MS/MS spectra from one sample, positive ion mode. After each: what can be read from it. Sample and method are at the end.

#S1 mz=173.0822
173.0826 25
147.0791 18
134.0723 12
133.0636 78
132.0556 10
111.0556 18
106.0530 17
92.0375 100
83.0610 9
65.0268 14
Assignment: Formula candidates: C9H9N4+ (77% of fragment height). Top candidate: [M+H]+ of C9H8N4. Assuming C9H9N4+: fragments: 134.0723 C7H8N3+, 132.0556 C7H6N3+. tR 10.8 min.

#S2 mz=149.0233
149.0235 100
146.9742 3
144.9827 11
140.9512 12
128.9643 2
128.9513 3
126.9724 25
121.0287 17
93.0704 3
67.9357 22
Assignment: Ion formula probably C8H5O3+. tR 10.2 min.

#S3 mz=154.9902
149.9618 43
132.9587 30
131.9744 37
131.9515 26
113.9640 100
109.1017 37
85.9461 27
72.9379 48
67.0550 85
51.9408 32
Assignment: Likely inorganic or metal-containing ion. tR 10.2 min.

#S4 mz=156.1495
156.1496 36 C8H18N3+ (precursor)
139.1231 25 C8H15N2+ loss of NH3
114.1031 43 C5H12N3+ loss of C3H6
113.1078 16 C6H13N2+ loss of C2H5N
112.0874 14 C5H10N3+ loss of C3H8
111.0921 31 C6H11N2+ loss of C2H7N
98.0970 100 C6H12N+ loss of C2H6N2
98.0717 18 C4H8N3+ loss of C4H10
72.0814 21 C4H10N+ loss of C4H8N2
70.0660 14 C4H8N+ loss of C4H10N2
Assignment: C8H18N3+; most likely C8H17N3 as [M+H]+. No structure assigned. tR 11.0 min.

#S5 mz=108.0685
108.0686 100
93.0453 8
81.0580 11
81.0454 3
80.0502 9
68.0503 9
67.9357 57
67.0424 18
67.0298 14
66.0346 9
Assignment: Losses from the precursor: HCN to 81.0580. Low-mass fragments fit 68.0503 C4H6N+, 67.0298 C3H3N2+, 66.0346 C4H4N+. tR 10.6 min.

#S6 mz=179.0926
179.0937 13 C8H11N4O+ (precursor)
162.1031 5
155.9747 26
138.1021 5
137.9643 7
137.0823 100 C6H9N4+ loss of C2H2O
136.0871 7 C7H10N3+ loss of HNCO
110.0716 5 C5H8N3+ loss of C3H3NO
95.0609 31 C5H7N2+ loss of C3H4N2O
68.0502 5 C4H6N+
Assignment: C8H11N4O+; most likely C8H10N4O as [M+H]+. No structure assigned. tR 10.5 min.

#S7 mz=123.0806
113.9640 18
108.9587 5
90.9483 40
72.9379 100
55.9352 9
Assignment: Ion formula probably C8H11O+. The call may need more than this one scan. Some main peaks are unassigned, so the spectrum may be mixed. tR 10.3 min.

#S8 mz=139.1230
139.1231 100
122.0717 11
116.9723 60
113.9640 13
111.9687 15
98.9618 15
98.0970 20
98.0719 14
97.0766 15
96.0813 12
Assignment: Ion formula probably C8H15N2+. This ion alone may not settle the call. tR 10.6 min.

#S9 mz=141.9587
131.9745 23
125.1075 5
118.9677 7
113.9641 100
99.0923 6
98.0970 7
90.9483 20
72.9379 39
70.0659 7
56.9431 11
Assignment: Likely inorganic or metal-containing ion. tR 10.6 min.

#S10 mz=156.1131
156.1132 34 C7H14N3O+ (precursor)
139.1232 37
114.1030 74 C5H12N3+ loss of C2H2O
113.1081 17 C6H13N2+ loss of HNCO
112.0883 21 C5H10N3+ loss of C2H4O
111.0920 35 C6H11N2+ loss of CH3NO
98.0969 100 C6H12N+ loss of CH2N2O
98.0722 21 C4H8N3+ loss of C3H6O
97.0769 19 C5H9N2+ loss of C2H5NO
72.0816 30 C4H10N+ loss of C3H4N2O
Assignment: C7H14N3O+; most likely C7H13N3O as [M+H]+. No structure assigned. tR 10.9 min.

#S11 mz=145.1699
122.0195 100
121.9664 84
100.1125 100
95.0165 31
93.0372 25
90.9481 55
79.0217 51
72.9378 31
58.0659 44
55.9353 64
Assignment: C8H21N2+; most likely C8H20N2 as [M+H]+. No structure assigned. Some main peaks are unassigned, so the spectrum may be mixed. tR 10.2 min.

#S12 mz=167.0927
167.0934 18 C7H11N4O+ (precursor)
150.1027 14
149.0235 6
125.1075 11
125.0824 100 C5H9N4+ loss of C2H2O
124.0870 7 C6H10N3+ loss of HNCO
117.9600 13
111.0922 6 C6H11N2+ loss of CN2O
109.0765 9 C6H9N2+ loss of CH2N2O
95.0497 23
Assignment: C7H11N4O+; most likely C7H10N4O as [M+H]+. No structure assigned. Class: Organonitrogen compounds. tR 10.6 min.
Ranked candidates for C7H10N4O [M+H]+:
- CC(=O)Nc1nc(C)nc(C)n1 (in silico), p=9%
- CC(=O)Nc1nnc(C)c(C)n1 (in silico), p=5%
- N-(4-amino-2-methylpyrimidin-5-yl)acetamide, CC(=O)Nc1cnc(C)nc1N, p=4%
- none of these, p=82%

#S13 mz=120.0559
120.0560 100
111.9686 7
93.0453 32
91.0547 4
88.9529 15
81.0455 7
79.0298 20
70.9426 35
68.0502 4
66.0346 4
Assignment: Composition C6H6N3+; not identified further. tR 10.6 min.

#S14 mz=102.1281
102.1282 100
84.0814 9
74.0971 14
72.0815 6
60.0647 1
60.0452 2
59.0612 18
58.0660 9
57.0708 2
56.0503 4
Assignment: C6H16N+; most likely C6H15N as [M+H]+. No structure assigned. tR 10.6 min.

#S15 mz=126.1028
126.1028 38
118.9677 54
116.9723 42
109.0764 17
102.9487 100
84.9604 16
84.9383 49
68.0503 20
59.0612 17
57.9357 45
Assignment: C6H12N3+; most likely C6H11N3 as [M+H]+. No structure assigned. Some main peaks are unassigned, so the spectrum may be mixed. tR 10.4 min.

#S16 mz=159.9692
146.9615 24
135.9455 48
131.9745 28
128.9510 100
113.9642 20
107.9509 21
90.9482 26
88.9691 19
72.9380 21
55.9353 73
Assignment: Likely inorganic or metal-containing ion. tR 10.2 min.

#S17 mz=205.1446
205.1457 100 C11H17N4+ (precursor)
188.1065 24
165.1134 14 C8H13N4+ loss of C3H4
164.1189 14 C9H14N3+ loss of C2H3N
163.0977 32 C8H11N4+ loss of C3H6
162.1035 17 C9H12N3+ loss of C2H5N
148.0874 17 C8H10N3+ loss of C3H7N
136.0873 13 C7H10N3+ loss of C4H7N
122.0717 15 C6H8N3+ loss of C5H9N
110.0719 13 C5H8N3+ loss of C6H9N
Assignment: Ion formula probably C11H17N4+. tR 11.1 min.

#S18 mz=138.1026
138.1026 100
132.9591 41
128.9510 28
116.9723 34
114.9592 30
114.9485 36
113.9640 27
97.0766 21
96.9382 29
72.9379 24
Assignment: Ion formula probably C7H12N3+. Some main peaks are unassigned, so the spectrum may be mixed. tR 10.5 min.

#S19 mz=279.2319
279.2316 39 C18H31O2+ (precursor)
219.0570 83
149.0237 100
121.1015 31 C9H13+
109.1017 43 C8H13+
95.0861 57 C7H11+
81.0705 64 C6H9+
69.0706 24 C5H9+
67.0550 39 C5H7+
57.0707 46 C4H9+
Assignment: Composition C18H31O2+; not identified further. tR 10.5 min.

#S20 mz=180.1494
180.1494 98 C10H18N3+ (precursor)
139.0979 22
138.1025 33 C7H12N3+ loss of C3H6
138.0870 35
137.1075 34 C8H13N2+ loss of C2H5N
137.0824 100
112.0876 19 C5H10N3+ loss of C5H8
111.0924 18 C6H11N2+ loss of C4H7N
110.0717 17 C5H8N3+ loss of C5H10
95.0610 38 C5H7N2+ loss of C5H11N
Assignment: Ion formula probably C10H18N3+. tR 11.0 min.

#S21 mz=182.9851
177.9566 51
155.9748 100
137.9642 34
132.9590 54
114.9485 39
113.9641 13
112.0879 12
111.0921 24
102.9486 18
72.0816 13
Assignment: Likely inorganic or metal-containing ion. tR 10.6 min.

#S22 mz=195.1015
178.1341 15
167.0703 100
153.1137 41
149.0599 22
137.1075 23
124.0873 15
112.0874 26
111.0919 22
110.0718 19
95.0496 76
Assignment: Losses from the precursor: C2H4 to 167.0703, C2H6O to 149.0599. tR 10.6 min.

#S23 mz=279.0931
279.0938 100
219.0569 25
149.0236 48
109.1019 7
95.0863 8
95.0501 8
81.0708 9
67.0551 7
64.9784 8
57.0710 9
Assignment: Ion formula probably C18H16OP+. tR 10.7 min.

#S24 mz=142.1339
142.1339 100 C7H16N3+ (precursor)
125.1078 21 C7H13N2+ loss of NH3
113.9640 23
99.0923 18 C5H11N2+ loss of C2H5N
98.0970 28 C6H12N+ loss of CH4N2
97.0766 13 C5H9N2+ loss of C2H7N
84.0815 15 C5H10N+ loss of C2H6N2
83.0609 13 C4H7N2+ loss of C3H9N
72.0815 18 C4H10N+ loss of C3H6N2
70.0660 35 C4H8N+ loss of C3H8N2
Assignment: C7H16N3+; most likely C7H15N3 as [M+H]+. No structure assigned. tR 10.9 min.

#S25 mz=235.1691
235.1694 100 C15H23O2+ (precursor)
179.1062 33 C11H15O2+ loss of C4H8
152.1701 6
138.1208 6
81.0704 7 C6H9+
57.0708 18 C4H9+
56.9151 5
51.9345 5
Assignment: [M+H]+ of C15H22O2; a weak lead is 3,5-Ditert-butyl-4-hydroxybenzaldehyde, CC(C)(C)c1cc(C=O)cc(C(C)(C)C)c1O or something close to it. tR 10.7 min.
Ranked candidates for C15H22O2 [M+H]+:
- 3,5-Ditert-butyl-4-hydroxybenzaldehyde, CC(C)(C)c1cc(C=O)cc(C(C)(C)C)c1O, p=42%
- 3,5-Di-tert-butylsalicylaldehyde, CC(C)(C)c1cc(C=O)c(O)c(C(C)(C)C)c1, p=6%
- none of these, p=52%

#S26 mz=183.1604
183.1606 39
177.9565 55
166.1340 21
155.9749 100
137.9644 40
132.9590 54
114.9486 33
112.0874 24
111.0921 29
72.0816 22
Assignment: Ion formula probably C9H19N4+. The call may need more than this one scan. Some main peaks are unassigned, so the spectrum may be mixed. tR 10.6 min.

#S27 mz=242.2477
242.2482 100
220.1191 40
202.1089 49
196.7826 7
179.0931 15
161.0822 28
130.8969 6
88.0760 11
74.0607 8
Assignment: Low-mass fragments fit 88.0760 C4H10NO+, 74.0607 C3H8NO+. tR 10.8 min.

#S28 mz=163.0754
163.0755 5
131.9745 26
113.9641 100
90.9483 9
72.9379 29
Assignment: Composition C10H11O2+; not identified further. Some main peaks are unassigned, so the spectrum may be mixed. tR 10.4 min.

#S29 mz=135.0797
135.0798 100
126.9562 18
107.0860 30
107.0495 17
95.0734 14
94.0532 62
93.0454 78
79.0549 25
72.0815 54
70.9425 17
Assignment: Composition C9H11O+; not identified further. Possibly formed in the source. tR 10.4 min.

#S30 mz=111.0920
111.0921 100 C6H11N2+ (precursor)
96.0688 4
94.0657 6 C6H8N+ loss of NH3
88.9530 7
84.0815 8 C5H10N+ loss of HCN
70.9426 21
70.0659 21 C4H8N+ loss of C2H3N
69.9342 5
68.0502 3 C4H6N+ loss of C2H5N
67.9357 4
Assignment: Composition C6H11N2+; not identified further. tR 10.4 min.

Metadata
Instrument: Q Exactive
Run type: blank
Data set: samples run for paper
